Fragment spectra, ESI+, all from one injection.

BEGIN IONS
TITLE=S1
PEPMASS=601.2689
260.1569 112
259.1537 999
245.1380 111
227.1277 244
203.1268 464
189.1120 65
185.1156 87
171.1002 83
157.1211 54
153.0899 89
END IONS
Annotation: Tentative composition C25H45O16+. Another ion of the same compound would help confirm this. Confidence 0.87. Retention 4.0 min.

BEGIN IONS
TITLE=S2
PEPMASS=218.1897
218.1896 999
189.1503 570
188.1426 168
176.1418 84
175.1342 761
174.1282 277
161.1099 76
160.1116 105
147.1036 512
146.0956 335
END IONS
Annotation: Losses from the precursor: C3H6 to 176.1418. Tentative composition C15H24N+. The call may need more than this one scan. Confidence 0.68. Retention 5.0 min.

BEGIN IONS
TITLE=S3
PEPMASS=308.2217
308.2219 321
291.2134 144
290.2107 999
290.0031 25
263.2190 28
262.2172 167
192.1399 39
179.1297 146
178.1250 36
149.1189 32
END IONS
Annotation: Losses from the precursor: H2O to 290.2107, CH2O2 to 262.2172. Composition C18H30NO3+; not identified further. This scan alone may not settle the call. Confidence 0.95. Retention 5.1 min.
Ranked candidates for C18H29NO3 [M+H]+: O=C(O)CC1(CN2CC3(CCCCC3)CC2=O)CCCCC1 (13%); not listed (87%)

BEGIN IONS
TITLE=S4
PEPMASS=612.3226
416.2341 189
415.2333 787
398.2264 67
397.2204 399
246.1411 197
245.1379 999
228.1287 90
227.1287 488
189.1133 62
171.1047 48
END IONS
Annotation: Assigned ions: 415.2333 C21H35O8+, 245.1379 C12H21O5+, 227.1287 C12H19O4+. Tentative composition C27H50NO14+. Confidence 0.51. Retention 5.5 min.

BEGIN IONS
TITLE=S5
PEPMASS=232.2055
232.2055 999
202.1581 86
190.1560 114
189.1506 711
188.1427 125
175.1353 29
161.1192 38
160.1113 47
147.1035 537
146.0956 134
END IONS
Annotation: Tentative composition C16H26N+. The call may need more than this one scan. Confidence 0.82. Retention 5.9 min.

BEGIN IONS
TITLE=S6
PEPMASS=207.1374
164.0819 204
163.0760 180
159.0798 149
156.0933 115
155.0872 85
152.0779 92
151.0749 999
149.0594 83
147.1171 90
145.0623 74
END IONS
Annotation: Losses from the precursor: C4H8 to 151.0749. Likely formula C13H18O2 ([M+H]+, ion C13H19O2+). Confidence 0.90. Retention 6.3 min.

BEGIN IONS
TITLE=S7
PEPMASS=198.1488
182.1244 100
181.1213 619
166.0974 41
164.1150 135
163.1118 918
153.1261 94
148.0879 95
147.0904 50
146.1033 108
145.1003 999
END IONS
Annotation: Losses from the precursor: NH3 to 181.1213, H2O + NH3 to 163.1118. Composition C11H20NO2+; not identified further. Another ion of the same compound would help confirm this. Retention 6.6 min.

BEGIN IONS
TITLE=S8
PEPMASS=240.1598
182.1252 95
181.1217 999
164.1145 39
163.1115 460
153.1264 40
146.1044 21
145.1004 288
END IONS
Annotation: Likely formula C13H18O3 ([M+NH4]+, ion C13H22NO3+). Confidence 0.90. Retention 6.7 min.

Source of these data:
Source given for the study: environmental samples
Preparation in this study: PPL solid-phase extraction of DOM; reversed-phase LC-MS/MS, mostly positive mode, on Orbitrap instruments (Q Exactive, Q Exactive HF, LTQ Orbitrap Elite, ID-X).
Sample: method: laboratory 10; material: algae extract; extract: PPL solid-phase extraction
Project: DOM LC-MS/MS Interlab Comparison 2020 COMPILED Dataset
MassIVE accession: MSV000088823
